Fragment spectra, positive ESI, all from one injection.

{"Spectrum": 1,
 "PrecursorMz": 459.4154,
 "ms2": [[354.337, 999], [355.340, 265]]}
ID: Ion C26H55N2O4+, likely [M+H]+ of C26H54N2O4; structure open. Estimated probability 0.83. Observed at 8.2 min.
Fragment ions: m/z 354.337 C22H44NO2+
Candidates for C26H54N2O4 [M+H]+, with the chance of each: CCCCCCCCCCCCCCCCCC(=O)N(CCO)CCN(CCO)CCO (in silico) 0.22; none of these 0.78

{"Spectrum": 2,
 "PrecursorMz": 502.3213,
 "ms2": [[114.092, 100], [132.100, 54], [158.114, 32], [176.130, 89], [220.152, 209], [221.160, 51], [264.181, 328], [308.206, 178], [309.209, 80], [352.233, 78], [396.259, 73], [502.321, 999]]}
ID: Tentative composition C22H48NO11+. Estimated probability 0.63. Observed at 3.2 min.
Fragment ions: m/z 502.321 C22H48NO11+ precursor; m/z 396.259 C18H38NO8+; m/z 352.233 C16H34NO7+; m/z 308.206 C14H30NO6+; m/z 264.181 C12H26NO5+; m/z 220.152 C10H22NO4+; m/z 132.100 C6H14NO2+; m/z 114.092 C6H12NO+
Candidates for C22H47NO11 [M+H]+, with the chance of each: OCCOCCOCCOCCNCCOCCOCCOCCOCCOCCOCCO 0.09; OCCOCCOCCOCCOCCNCCOCCOCCOCCOCCOCCO 0.07; OCCOCCOCCOCCOCCN(CCO)CCOCCOCCOCCOCCO (in silico) 0.03; OCCOCCOCCOCCN(CCOCCOCCO)CCOCCOCCOCCO (in silico) 0.03; none of these 0.78

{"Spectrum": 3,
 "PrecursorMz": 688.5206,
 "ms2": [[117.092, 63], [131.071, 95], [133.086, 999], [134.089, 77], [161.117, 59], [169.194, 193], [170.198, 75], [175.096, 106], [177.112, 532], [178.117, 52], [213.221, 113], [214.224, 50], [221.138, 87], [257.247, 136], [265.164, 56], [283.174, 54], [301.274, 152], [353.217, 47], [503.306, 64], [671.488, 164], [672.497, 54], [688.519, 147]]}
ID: [M+NH4]+ of C34H70O12; a weak lead is CCCCCCCCCCCCOCCOCCOCCOCCOCCOCCOCCOCCOCCOCCOCCO or something close to it. Likely class: Organooxygen compounds. Estimated probability 0.61. Observed at 8.5 min.
Fragment ions: m/z 688.519 C34H74NO12+ precursor; m/z 671.488 C34H71O12+ (loss of NH3); m/z 503.306 C22H47O12+; m/z 353.217 C16H33O8+; m/z 301.274 C18H37O3+; m/z 283.174 C12H27O7+; m/z 265.164 C12H25O6+; m/z 257.247 C16H33O2+; m/z 221.138 C10H21O5+; m/z 213.221 C14H29O+; m/z 175.096 C8H15O4+; m/z 169.194 C12H25+; m/z 161.117 C8H17O3+; m/z 131.071 C6H11O3+; m/z 117.092 C6H13O2+
Candidates for C34H70O12 [M+NH4]+, with the chance of each: CCCCCCCCCCCCOCCOCCOCCOCCOCCOCCOCCOCCOCCOCCOCCO 0.61; none of these 0.39

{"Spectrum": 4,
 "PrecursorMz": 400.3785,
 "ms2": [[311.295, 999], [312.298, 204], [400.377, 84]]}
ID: [M]+ of C24H50NO3; a weak lead is 2-hydroxyethyl-dimethyl-(2-octadecanoyloxyethyl)azanium, CCCCCCCCCCCCCCCCCC(=O)OCC[N+](C)(C)CCO or something close to it. Estimated probability 0.59. Observed at 9.0 min.
Fragment ions: m/z 400.377 C24H50NO3+ precursor; m/z 311.295 C20H39O2+ (loss of C4H11NO)
Candidates for C24H50NO3 [M]+, with the chance of each: 2-hydroxyethyl-dimethyl-(2-octadecanoyloxyethyl)azanium, CCCCCCCCCCCCCCCCCC(=O)OCC[N+](C)(C)CCO 0.59; none of these 0.41

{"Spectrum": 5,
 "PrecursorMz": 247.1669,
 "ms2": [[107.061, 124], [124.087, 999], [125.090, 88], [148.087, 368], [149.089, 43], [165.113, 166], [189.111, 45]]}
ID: Tentative composition C12H19N6+. Estimated probability 0.74. Observed at 14.3 min.
Fragment ions: m/z 189.111 C10H13N4+ (loss of C2H6N2); m/z 165.113 C8H13N4+ (loss of C4H6N2); m/z 148.087 C8H10N3+ (loss of C4H9N3); m/z 124.087 C6H10N3+; m/z 107.061 C6H7N2+

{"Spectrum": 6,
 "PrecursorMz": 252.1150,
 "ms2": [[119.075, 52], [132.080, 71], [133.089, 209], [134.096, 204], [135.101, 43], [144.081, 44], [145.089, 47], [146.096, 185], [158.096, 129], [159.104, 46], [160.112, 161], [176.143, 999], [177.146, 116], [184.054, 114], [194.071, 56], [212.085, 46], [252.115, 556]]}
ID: Mass differences fit C5H8 to 184.054. Candidate ion formulas, none certain: C14H19ClNO+ 0.29. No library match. Observed at 14.2 min.

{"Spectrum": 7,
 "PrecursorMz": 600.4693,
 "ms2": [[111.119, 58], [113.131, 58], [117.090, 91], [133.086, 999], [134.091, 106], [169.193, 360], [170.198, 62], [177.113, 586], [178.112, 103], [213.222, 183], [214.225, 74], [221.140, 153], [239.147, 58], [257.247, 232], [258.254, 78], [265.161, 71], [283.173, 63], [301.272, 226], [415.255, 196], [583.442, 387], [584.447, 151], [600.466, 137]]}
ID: [M+NH4]+ of C30H62O10; a weak lead is Polidocanol, CCCCCCCCCCCCOCCOCCOCCOCCOCCOCCOCCOCCOCCO or something close to it. Likely class: Organooxygen compounds. Estimated probability 0.58. Observed at 8.6 min.
Fragment ions: m/z 600.466 C30H66NO10+ precursor; m/z 583.442 C30H63O10+ (loss of NH3); m/z 415.255 C18H39O10+; m/z 301.272 C18H37O3+; m/z 283.173 C12H27O7+; m/z 265.161 C19H21O+; m/z 257.247 C16H33O2+; m/z 239.147 C10H23O6+; m/z 213.222 C14H29O+; m/z 117.090 C6H13O2+; m/z 113.131 C8H17+
Candidates for C30H62O10 [M+NH4]+, with the chance of each: Polidocanol, CCCCCCCCCCCCOCCOCCOCCOCCOCCOCCOCCOCCOCCO 0.58; none of these 0.42

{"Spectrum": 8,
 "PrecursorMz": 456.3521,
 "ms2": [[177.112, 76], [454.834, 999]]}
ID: Composition C22H50NO8+; not identified further. A better scan would help confirm this. Much of the strong signal is not assigned to this ion. Observed at 6.8 min.

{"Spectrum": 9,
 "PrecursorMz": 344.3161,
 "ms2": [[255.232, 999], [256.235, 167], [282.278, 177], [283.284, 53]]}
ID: Tentative composition C20H42NO3+. Estimated probability 0.74. Observed at 7.6 min.
Fragment ions: m/z 282.278 C18H36NO+ (loss of C2H6O2); m/z 255.232 C16H31O2+ (loss of C4H11NO)

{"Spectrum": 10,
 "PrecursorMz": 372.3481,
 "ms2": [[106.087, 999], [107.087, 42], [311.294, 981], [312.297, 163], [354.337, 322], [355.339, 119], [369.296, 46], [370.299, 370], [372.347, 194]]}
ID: [M+H]+ of C22H45NO3; a weak lead is N,N-bis(2-hydroxyethyl)octadecanamide, CCCCCCCCCCCCCCCCCC(=O)N(CCO)CCO or something close to it. Likely class: Fatty Acyls. A better scan would help confirm this. Estimated probability 0.66. Observed at 9.7 min.
Fragment ions: m/z 372.347 C22H46NO3+ precursor; m/z 354.337 C22H44NO2+ (loss of H2O); m/z 311.294 C20H39O2+ (loss of C2H7NO); m/z 107.087 C8H11+; m/z 106.087 C4H12NO2+
Candidates for C22H45NO3 [M+H]+, with the chance of each: N,N-bis(2-hydroxyethyl)octadecanamide, CCCCCCCCCCCCCCCCCC(=O)N(CCO)CCO 0.66; none of these 0.34

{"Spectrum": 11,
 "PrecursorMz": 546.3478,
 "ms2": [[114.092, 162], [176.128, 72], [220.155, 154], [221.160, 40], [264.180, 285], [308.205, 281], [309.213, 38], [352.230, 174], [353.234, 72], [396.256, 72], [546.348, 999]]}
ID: Ion C24H52NO12+, likely [M+H]+ of C24H51NO12; structure open. Estimated probability 0.73. Observed at 3.3 min.
Fragment ions: m/z 546.348 C24H52NO12+ precursor; m/z 396.256 C18H38NO8+; m/z 352.230 C16H34NO7+; m/z 308.205 C14H30NO6+; m/z 264.180 C12H26NO5+; m/z 220.155 C10H22NO4+; m/z 176.128 C8H18NO3+; m/z 114.092 C6H12NO+
Candidates for C24H51NO12 [M+H]+, with the chance of each: OCCOCCOCCOCCOCCOCCNCCOCCOCCOCCOCCOCCO 0.10; OCCOCCOCCOCCNCCOCCOCCOCCOCCOCCOCCOCCO 0.08; OCCOCCOCCOCCOCCNCCOCCOCCOCCOCCOCCOCCO 0.05; none of these 0.77

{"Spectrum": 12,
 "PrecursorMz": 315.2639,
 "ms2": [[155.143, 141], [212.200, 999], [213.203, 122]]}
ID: Tentatively 2-[3-(decanoylamino)propyl-dimethylazaniumyl]acetate, CCCCCCCCCC(=O)NCCC[N+](C)(C)CC(=O)[O-] (C17H34N2O3, [M+H]+). Estimated probability 0.54. Observed at 5.3 min.
Fragment ions: m/z 212.200 C13H26NO+; m/z 155.143 C10H19O+
Candidates for C17H34N2O3 [M+H]+, with the chance of each: 2-[3-(decanoylamino)propyl-dimethylazaniumyl]acetate, CCCCCCCCCC(=O)NCCC[N+](C)(C)CC(=O)[O-] 0.54; none of these 0.46

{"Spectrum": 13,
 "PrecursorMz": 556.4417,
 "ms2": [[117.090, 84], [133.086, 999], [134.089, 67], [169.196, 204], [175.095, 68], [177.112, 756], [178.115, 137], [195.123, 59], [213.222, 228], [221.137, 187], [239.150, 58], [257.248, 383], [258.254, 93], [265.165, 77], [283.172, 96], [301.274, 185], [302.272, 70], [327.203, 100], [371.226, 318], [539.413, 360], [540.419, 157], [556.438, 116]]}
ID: [M+NH4]+ of C28H58O9; a weak lead is Octaethylene glycol monododecyl ether, CCCCCCCCCCCCOCCOCCOCCOCCOCCOCCOCCOCCO or something close to it. Likely class: Organooxygen compounds. Estimated probability 0.60. Observed at 8.6 min.
Fragment ions: m/z 556.438 C28H62NO9+ precursor; m/z 539.413 C28H59O9+ (loss of NH3); m/z 371.226 C16H35O9+; m/z 327.203 C14H31O8+; m/z 302.272 C17H36NO3+; m/z 301.274 C18H37O3+; m/z 265.165 C12H25O6+; m/z 257.248 C16H33O2+; m/z 239.150 C10H23O6+; m/z 221.137 C10H21O5+; m/z 213.222 C14H29O+; m/z 195.123 C8H19O5+; m/z 175.095 C8H15O4+; m/z 169.196 C12H25+; m/z 117.090 C6H13O2+
Candidates for C28H58O9 [M+NH4]+, with the chance of each: Octaethylene glycol monododecyl ether, CCCCCCCCCCCCOCCOCCOCCOCCOCCOCCOCCOCCO 0.60; none of these 0.40

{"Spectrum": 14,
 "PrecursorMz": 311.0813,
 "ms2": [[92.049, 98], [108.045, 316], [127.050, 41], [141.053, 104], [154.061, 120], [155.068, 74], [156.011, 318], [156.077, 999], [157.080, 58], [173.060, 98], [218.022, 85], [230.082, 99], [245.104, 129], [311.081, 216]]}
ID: Likely Sulfadimethoxine, COc1cc(NS(=O)(=O)c2ccc(N)cc2)nc(OC)n1 (C12H14N4O4S, [M+H]+). Likely class: Benzene and substituted derivatives. Estimated probability 0.78. Observed at 4.6 min.
Fragment ions: m/z 311.081 C12H15N4O4S+ precursor; m/z 245.104 C12H13N4O2+ (loss of H2O2S); m/z 218.022 C6H8N3O4S+ (*S(=O)(=O)Nc1cc(OC)nc(OC)n1); m/z 156.077 C6H10N3O2+ (*Nc1cc(OC)nc(OC)n1); m/z 156.011 C6H6NO2S+ (*S(=O)(=O)c1ccc(N)cc1); m/z 154.061 C6H8N3O2+ (*Nc1cc(OC)nc(OC)n1); m/z 127.050 C5H7N2O2+; m/z 108.045 C6H6NO+; m/z 92.049 C6H6N+ (*c1ccc(N)cc1)
Candidates for C12H14N4O4S [M+H]+, with the chance of each: Sulfadimethoxine, COc1cc(NS(=O)(=O)c2ccc(N)cc2)nc(OC)n1 0.78; sulphamoprine, COc1cc(OC)nc(NS(=O)(=O)c2ccc(N)cc2)n1 0.09; Sulfadoxine, COc1ncnc(NS(=O)(=O)c2ccc(N)cc2)c1OC 0.05; none of these 0.08

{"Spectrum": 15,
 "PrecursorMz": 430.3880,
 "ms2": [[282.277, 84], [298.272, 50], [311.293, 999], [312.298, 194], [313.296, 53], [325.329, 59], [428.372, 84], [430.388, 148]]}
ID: [M]+ of C25H52NO4; a weak lead is bis(2-hydroxyethyl)-methyl-(2-octadecanoyloxyethyl)azanium, CCCCCCCCCCCCCCCCCC(=O)OCC[N+](C)(CCO)CCO or something close to it. Estimated probability 0.61. Observed at 8.9 min.
Fragment ions: m/z 430.388 C25H52NO4+ precursor; m/z 311.293 C20H39O2+; m/z 298.272 C18H36NO2+; m/z 282.277 C18H36NO+
Candidates, with the chance of each: bis(2-hydroxyethyl)-methyl-(2-octadecanoyloxyethyl)azanium, CCCCCCCCCCCCCCCCCC(=O)OCC[N+](C)(CCO)CCO as [M]+ 0.61; 2-(2-prop-2-enoxyethoxy)ethyl octadecanoate, C=CCOCCOCCOC(=O)CCCCCCCCCCCCCCCCC as [M+NH4]+ 0.04; 2-[2-[2-(methylamino)ethoxy]ethoxy]ethyl octadecanoate, CCCCCCCCCCCCCCCCCC(=O)OCCOCCOCCNC as [M+H]+ 0.03; none of these 0.32

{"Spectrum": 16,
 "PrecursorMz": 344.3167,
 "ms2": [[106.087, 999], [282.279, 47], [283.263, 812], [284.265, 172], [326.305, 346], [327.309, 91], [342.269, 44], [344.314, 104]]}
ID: [M+H]+ of C20H41NO3; probably N,N-bis(2-hydroxyethyl)hexadecanamide, CCCCCCCCCCCCCCCC(=O)N(CCO)CCO or a near isomer. Likely class: Fatty Acyls. Estimated probability 0.75. Observed at 8.7 min.
Fragment ions: m/z 344.314 C20H42NO3+ precursor; m/z 326.305 C20H40NO2+ (loss of H2O); m/z 283.263 C18H35O2+ (loss of C2H7NO); m/z 282.279 C18H36NO+ (loss of C2H6O2); m/z 106.087 C4H12NO2+
Candidates for C20H41NO3 [M+H]+, with the chance of each: N,N-bis(2-hydroxyethyl)hexadecanamide, CCCCCCCCCCCCCCCC(=O)N(CCO)CCO 0.75; none of these 0.25

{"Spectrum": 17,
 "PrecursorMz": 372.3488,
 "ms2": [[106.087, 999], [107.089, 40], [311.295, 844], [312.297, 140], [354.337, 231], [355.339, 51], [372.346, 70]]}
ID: [M+H]+ of C22H45NO3; probably N,N-bis(2-hydroxyethyl)octadecanamide, CCCCCCCCCCCCCCCCCC(=O)N(CCO)CCO or a near isomer. Likely class: Fatty Acyls. Estimated probability 0.72. Observed at 9.6 min.
Fragment ions: m/z 372.346 C22H46NO3+ precursor; m/z 354.337 C22H44NO2+ (loss of H2O); m/z 311.295 C20H39O2+ (loss of C2H7NO); m/z 106.087 C4H12NO2+
Candidates for C22H45NO3 [M+H]+, with the chance of each: N,N-bis(2-hydroxyethyl)octadecanamide, CCCCCCCCCCCCCCCCCC(=O)N(CCO)CCO 0.72; none of these 0.28

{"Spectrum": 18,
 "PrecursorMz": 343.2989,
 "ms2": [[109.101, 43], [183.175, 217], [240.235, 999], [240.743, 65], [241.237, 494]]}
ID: Composition C19H39N2O3+; not identified further. Another ion of the same compound would help confirm this. Much of the strong signal is not assigned to this ion. Observed at 6.1 min.

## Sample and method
Source given for the study: Homo sapiens
MS platform: maXis
Health: asthma
Material: child mattress dust
Title: Mattress Dust
